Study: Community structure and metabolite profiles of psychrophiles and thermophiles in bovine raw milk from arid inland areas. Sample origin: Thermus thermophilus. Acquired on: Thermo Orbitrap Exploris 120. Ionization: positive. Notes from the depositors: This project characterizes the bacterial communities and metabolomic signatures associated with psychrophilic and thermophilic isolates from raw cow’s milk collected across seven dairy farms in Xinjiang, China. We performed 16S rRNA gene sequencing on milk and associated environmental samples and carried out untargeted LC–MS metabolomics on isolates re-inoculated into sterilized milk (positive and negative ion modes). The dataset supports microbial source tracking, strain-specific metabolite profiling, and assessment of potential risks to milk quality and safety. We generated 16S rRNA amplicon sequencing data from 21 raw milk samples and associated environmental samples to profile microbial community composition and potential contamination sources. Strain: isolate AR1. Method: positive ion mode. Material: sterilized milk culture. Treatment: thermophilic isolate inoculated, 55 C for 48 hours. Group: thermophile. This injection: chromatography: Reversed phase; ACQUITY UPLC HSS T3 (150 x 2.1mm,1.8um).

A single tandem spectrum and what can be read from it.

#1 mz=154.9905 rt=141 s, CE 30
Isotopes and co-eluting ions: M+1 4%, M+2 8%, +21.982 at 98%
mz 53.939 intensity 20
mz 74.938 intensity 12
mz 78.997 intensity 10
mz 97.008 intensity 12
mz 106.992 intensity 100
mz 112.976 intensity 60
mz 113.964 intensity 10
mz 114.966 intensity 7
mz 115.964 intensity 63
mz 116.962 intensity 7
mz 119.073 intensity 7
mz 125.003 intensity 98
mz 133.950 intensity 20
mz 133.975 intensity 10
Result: Likely inorganic or metal-containing ion. Estimated probability 0.80.
